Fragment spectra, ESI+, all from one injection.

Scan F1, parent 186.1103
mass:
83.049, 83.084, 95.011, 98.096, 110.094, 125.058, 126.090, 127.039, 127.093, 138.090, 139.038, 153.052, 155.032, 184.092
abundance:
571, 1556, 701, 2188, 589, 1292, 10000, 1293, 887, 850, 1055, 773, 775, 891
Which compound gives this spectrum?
Neutral losses: C2H4O2 to 126.090. By mass alone: 98.096 C6H12N+, 83.084 C6H11+. Observed at 2.9 min.

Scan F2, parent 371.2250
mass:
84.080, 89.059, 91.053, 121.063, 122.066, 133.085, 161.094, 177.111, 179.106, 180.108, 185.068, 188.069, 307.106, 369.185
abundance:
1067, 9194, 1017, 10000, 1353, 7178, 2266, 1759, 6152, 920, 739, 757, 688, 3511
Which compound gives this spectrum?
By mass alone: 89.059 C4H9O2+, 84.080 C5H10N+. Often a marker: 89.059 (polyethylene glycol unit); isomers are possible. Observed at 2.8 min.

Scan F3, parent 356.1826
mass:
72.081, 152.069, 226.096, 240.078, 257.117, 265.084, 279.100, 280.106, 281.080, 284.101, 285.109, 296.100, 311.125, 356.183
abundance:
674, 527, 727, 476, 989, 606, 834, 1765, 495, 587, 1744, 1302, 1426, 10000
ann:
C4H10N+, C8H10NO2+, -, -, C16H17O3+ loss of C5H9NO, -, C18H15O3+ loss of C3H11NO, -, -, -, C17H17O4+ loss of C4H9N, -, C19H19O4+ loss of C2H7N, C21H26NO4+ (precursor)
What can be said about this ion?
Composition C21H26NO4+; not identified further. Confidence 1.00. Observed at 2.9 min.

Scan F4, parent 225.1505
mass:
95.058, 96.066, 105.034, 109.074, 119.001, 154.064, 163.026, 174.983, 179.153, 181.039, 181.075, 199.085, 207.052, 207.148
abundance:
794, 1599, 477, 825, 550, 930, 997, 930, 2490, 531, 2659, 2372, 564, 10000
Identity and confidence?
Tentative composition C13H21O3+. A better scan would help confirm this. Much of the strong signal is not assigned to this ion. Observed at 2.8 min.

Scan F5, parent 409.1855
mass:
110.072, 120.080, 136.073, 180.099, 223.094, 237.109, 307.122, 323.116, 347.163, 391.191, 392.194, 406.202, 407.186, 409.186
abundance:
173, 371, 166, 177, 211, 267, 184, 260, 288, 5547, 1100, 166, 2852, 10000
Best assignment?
Tentative composition C19H30NaO8+. A better scan would help confirm this. Observed at 2.7 min.

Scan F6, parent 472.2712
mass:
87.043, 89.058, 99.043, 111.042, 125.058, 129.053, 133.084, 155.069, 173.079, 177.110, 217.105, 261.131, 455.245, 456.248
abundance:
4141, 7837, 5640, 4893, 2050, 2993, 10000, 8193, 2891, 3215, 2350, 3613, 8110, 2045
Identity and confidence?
Composition C20H42NO11+; not identified further. A better scan would help confirm this. Much of the strong signal is not assigned to this ion. Observed at 2.9 min.

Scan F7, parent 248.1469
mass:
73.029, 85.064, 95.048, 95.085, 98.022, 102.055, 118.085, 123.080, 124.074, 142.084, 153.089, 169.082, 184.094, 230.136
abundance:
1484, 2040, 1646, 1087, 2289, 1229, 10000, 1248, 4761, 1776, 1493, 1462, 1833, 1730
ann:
C3H5O2+, C5H9O+, C6H7O+, C7H11+, -, -, -, C8H11O+, -, -, C9H13O2+ loss of C2H9NO3, -, -, -
Which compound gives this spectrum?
Tentative composition C11H22NO5+. This spectrum alone may not be enough to confirm it. Confidence 0.66. Observed at 2.9 min.

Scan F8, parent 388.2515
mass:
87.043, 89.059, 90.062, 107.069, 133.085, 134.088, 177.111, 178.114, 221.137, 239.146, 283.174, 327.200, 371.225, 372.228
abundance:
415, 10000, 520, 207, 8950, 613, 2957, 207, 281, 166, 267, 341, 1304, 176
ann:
C4H7O2+, C4H9O2+ (piece *CCOCCO), -, -, C6H13O3+ (piece *CCOCCOCCO), -, C8H17O4+ (piece *CCOCCOCCOCCO), -, -, -, -, -, C16H35O9+ loss of NH3, -
Best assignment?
[M+NH4]+ of C16H34O9, probably Octaethylene glycol, OCCOCCOCCOCCOCCOCCOCCOCCO. Likely class: Organooxygen compounds. Confidence 0.89. Observed at 2.8 min.
Candidates for C16H34O9 [M+NH4]+, with the chance of each: Octaethylene glycol, OCCOCCOCCOCCOCCOCCOCCOCCO 0.89 | not listed 0.11

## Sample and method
Sample origin: Homo sapiens
Acquired on: impact
Study design: Fecal metabolomics of children and adolescents with type 1 diabetes compared with healthy controls. Stool extracts were analysed by untargeted LC-MS/MS, with solvent, resuspension and no-injection blanks and standard mixes as controls.
Clinical group: type 1 diabetes
Material: feces
Method: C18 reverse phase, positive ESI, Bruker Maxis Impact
Extract: methanol-water (1:1)
Dataset: SEED Grants - - Fecal
MassIVE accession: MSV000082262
